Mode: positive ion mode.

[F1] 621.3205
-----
54.057 | 42
56.050 | 81 [C3H6N+]
58.971 | 45
60.043 | 53
60.045 | 282 [C2H6NO+]
70.065 | 1000 [C4H8N+]
72.078 | 77
72.081 | 386 [C4H10N+]
81.983 | 48
84.045 | 463 [C4H6NO+]
84.081 | 692 [C5H10N+]
86.097 | 864 [C5H12N+]
87.056 | 50 [C3H7N2O+]
96.054 | 46
101.071 | 49 [C4H9N2O+]
102.056 | 241 [C4H8NO2+]
104.054 | 102
106.051 | 276 [C3H8NO3+]
110.072 | 188 [C5H8N3+]
120.082 | 198
129.103 | 543 [C6H13N2O+]
152.058 | 67
226.120 | 79 [C10H16N3O3+]
245.739 | 59
288.709 | 48
482.780 | 57
-----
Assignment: Best ion formula, uncertain: C29H45N6O9+. The call may need more than this one scan. Estimated probability 0.61. tR 3.0 min.

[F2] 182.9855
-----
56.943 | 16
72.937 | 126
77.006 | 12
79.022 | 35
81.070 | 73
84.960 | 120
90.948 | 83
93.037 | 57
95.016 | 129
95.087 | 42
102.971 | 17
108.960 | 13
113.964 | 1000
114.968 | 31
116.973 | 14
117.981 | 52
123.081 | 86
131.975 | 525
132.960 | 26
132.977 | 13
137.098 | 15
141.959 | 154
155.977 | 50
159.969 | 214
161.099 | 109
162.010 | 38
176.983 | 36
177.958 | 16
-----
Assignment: Likely inorganic or metal-containing ion. Estimated probability 0.80. tR 3.0 min.

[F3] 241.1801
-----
57.071 | 424 [C4H9+ (loss of C10H16O3)]
69.034 | 110 [C4H5O+ (loss of C10H20O2)]
85.065 | 157 [C5H9O+ (loss of C9H16O2)]
93.071 | 85 [C7H9+ (loss of C7H16O3)]
95.087 | 336 [C7H11+ (loss of C7H14O3)]
96.854 | 64
99.045 | 297 [C5H7O2+ (loss of C9H18O)]
99.081 | 91 [C6H11O+ (loss of C8H14O2)]
105.071 | 68
107.087 | 70 [C8H11+ (loss of C6H14O3)]
109.066 | 87 [C7H9O+ (loss of C7H16O2)]
111.082 | 75 [C7H11O+ (loss of C7H14O2)]
119.087 | 277
121.103 | 596
123.081 | 959 [C8H11O+ (loss of C6H14O2)]
123.117 | 506 [C9H15+ (loss of C5H10O3)]
125.097 | 1000 [C8H13O+ (loss of C6H12O2)]
127.077 | 85 [C7H11O2+ (loss of C7H14O)]
137.097 | 73 [C9H13O+ (loss of C5H12O2)]
139.113 | 150
141.129 | 93 [C9H17O+ (loss of C5H8O2)]
147.118 | 147
163.114 | 251
165.129 | 226
183.104 | 266
194.945 | 80
199.998 | 80
223.173 | 332
-----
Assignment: C14H25O3+; most likely C14H24O3 as [M+H]+. No structure assigned. Estimated probability 0.72. tR 3.0 min.

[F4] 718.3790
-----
70.065 | 1000 [C4H8N+]
72.081 | 504 [C4H10N+]
74.061 | 53 [C3H8NO+]
84.045 | 119 [C4H6NO+]
84.082 | 196 [C5H10N+]
86.097 | 449 [C5H12N+]
87.056 | 387 [C3H7N2O+]
102.056 | 52 [C4H8NO2+]
110.073 | 130
114.092 | 264 [C6H12NO+]
120.083 | 157
129.104 | 242
142.087 | 394 [C7H12NO2+]
171.113 | 259 [C8H15N2O2+]
173.130 | 53 [C8H17N2O2+]
181.097 | 700 [C9H13N2O2+]
184.077 | 129 [C12H10NO+]
199.111 | 180 [C14H15O+]
212.105 | 69
256.129 | 249
278.117 | 60
280.166 | 209 [C14H22N3O3+]
295.140 | 393
419.198 | 92 [C25H27N2O4+]
436.221 | 517
437.228 | 110
463.264 | 130
535.299 | 147
-----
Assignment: C34H52N7O10+; most likely C34H51N7O10 as [M+H]+. No structure assigned. This scan alone may not settle the call. Estimated probability 0.77. tR 3.0 min.
Chance of each structure for C34H51N7O10 [M+H]+: CC(=O)NC(C(=O)NC(CC(N)=O)C(=O)N1CCCC1C(=O)NC(C(=O)NC(C(=O)NC(Cc1ccccc1)C(=O)O)C(C)C)C(C)O)C(C)C (in silico): 0.13 | not listed: 0.87

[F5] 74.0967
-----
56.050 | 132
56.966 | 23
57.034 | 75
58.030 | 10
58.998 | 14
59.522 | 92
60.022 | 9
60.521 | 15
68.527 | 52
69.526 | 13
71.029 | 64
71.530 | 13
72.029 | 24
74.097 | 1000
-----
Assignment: Best ion formula, uncertain: C4H12N+. tR 3.1 min.

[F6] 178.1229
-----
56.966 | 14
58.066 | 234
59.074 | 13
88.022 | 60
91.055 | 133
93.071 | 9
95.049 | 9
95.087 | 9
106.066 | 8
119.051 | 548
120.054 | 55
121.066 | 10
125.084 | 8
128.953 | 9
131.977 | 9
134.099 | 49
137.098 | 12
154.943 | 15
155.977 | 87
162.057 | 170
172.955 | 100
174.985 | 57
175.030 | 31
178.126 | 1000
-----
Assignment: Small ions: 91.055 C7H7+, 58.066 C3H8N+. Commonly read as 91.055 (benzyl or tropylium), though other structures fit. No formula scored well. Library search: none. tR 3.1 min.

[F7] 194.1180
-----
58.066 | 186 [C3H8N+ (loss of C8H8O2)]
72.938 | 8
89.060 | 11
95.086 | 8
107.050 | 33 [C7H7O+ (loss of C4H9NO)]
107.086 | 11
109.960 | 13
113.964 | 69
119.086 | 10
119.952 | 10
121.102 | 9
125.965 | 11
126.973 | 20
131.953 | 13
131.976 | 38
135.044 | 592 [C8H7O2+ (loss of C3H9N)]
135.118 | 11
136.049 | 46
137.098 | 10
141.972 | 10
144.985 | 12
149.963 | 46
170.975 | 15
172.952 | 64
172.980 | 31
188.926 | 20
190.965 | 31
194.118 | 1000 [C11H16NO2+ precursor]
-----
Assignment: C11H16NO2+; most likely C11H15NO2 as [M+H]+. No structure assigned. This scan alone may not settle the call. Estimated probability 0.86. tR 3.1 min.

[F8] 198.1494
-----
69.070 | 575 [C5H9+ (loss of C6H11NO2)]
74.097 | 1000 [C4H12N+ (loss of C7H8O2)]
81.070 | 248 [C6H9+ (loss of C5H11NO2)]
83.086 | 187 [C6H11+ (loss of C5H9NO2)]
93.070 | 304 [C7H9+ (loss of C4H11NO2)]
95.086 | 181 [C7H11+ (loss of C4H9NO2)]
97.066 | 262 [C6H9O+ (loss of C5H11NO)]
100.076 | 459 [C5H10NO+ (loss of C6H10O)]
106.992 | 167
107.086 | 296 [C8H11+ (loss of C3H9NO2)]
109.103 | 124
111.082 | 126 [C7H11O+ (loss of C4H9NO)]
111.117 | 151 [C8H15+ (loss of C3H5NO2)]
121.101 | 150 [C9H13+ (loss of C2H7NO2)]
125.003 | 394
128.951 | 365
135.117 | 890 [C10H15+ (loss of CH5NO2)]
135.947 | 134
136.122 | 134
146.962 | 284
152.144 | 649 [C10H18N+ (loss of CH2O2)]
153.128 | 337 [C10H17O+ (loss of CH3NO)]
153.958 | 132
158.003 | 175
158.963 | 134
170.156 | 124
176.983 | 129
198.149 | 910 [C11H20NO2+ precursor]
-----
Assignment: Best ion formula, uncertain: C11H20NO2+. Estimated probability 0.72. tR 3.1 min.

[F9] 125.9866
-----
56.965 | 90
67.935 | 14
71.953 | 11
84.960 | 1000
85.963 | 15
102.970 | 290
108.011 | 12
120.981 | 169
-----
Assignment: Reads as calcium adduct ion (CaC3H4NO2+). Estimated probability 0.65. tR 3.1 min.

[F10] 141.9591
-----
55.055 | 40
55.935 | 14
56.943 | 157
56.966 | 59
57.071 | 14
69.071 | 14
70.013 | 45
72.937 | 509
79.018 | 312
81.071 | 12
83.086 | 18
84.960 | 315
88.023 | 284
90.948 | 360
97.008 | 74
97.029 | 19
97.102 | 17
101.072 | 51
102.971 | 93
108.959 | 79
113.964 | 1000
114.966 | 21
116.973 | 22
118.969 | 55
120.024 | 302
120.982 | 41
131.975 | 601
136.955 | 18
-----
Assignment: Likely inorganic or metal-containing ion. Estimated probability 0.80. tR 3.2 min.

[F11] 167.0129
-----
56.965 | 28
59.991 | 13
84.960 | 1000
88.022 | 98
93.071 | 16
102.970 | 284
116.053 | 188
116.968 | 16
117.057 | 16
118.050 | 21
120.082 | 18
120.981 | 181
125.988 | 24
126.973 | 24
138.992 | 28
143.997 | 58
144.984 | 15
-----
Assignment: Likely inorganic or metal-containing ion. Estimated probability 0.80. tR 3.3 min.

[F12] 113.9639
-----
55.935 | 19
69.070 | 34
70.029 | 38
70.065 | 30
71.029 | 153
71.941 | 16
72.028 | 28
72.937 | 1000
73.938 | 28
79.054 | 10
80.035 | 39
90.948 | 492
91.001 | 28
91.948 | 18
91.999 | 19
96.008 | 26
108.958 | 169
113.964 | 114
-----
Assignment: Reads as iron adduct ion (FeC2H4NO+). Estimated probability 0.97. tR 3.3 min.

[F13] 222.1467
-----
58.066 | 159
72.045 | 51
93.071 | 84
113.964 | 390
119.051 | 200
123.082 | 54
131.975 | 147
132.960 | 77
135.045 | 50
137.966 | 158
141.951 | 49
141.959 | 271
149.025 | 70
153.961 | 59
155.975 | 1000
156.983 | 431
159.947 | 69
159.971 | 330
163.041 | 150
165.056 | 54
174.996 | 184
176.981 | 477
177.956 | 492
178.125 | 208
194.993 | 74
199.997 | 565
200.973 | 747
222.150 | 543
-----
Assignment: Small ions: 72.045 C3H6NO+, 58.066 C3H8N+. No formula scored well. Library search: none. tR 3.3 min.

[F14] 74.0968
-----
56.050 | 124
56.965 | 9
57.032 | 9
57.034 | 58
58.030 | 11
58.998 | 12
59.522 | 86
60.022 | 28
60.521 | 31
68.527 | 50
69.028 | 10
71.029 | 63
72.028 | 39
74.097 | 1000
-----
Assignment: Best ion formula, uncertain: C4H12N+. tR 3.3 min.

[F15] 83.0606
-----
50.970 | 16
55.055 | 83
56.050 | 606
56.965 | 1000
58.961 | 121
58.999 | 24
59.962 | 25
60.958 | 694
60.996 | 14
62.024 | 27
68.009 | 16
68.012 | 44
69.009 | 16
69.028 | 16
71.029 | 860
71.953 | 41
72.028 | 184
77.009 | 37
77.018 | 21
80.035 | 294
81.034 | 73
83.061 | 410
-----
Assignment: Best ion formula, uncertain: C4H7N2+. The call may need more than this one scan. Much of the strong signal is not assigned to this ion. tR 3.3 min.

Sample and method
Source: Mus musculus
Instrument: Q-Exactive
Preparation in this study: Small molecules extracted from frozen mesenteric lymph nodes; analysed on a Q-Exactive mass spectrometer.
This injection: latitude and longitude as deposited: 32.84 N, 117.26 W; time: 4 weeks; genotype: LDLR knockout; medium: high-fat diet; treatment: room air control; material: mesenteric lymph node
Study: Mouse Mesenteric Lymph Node Metabolites
Keywords: Mouse, Lymph Node
Accession: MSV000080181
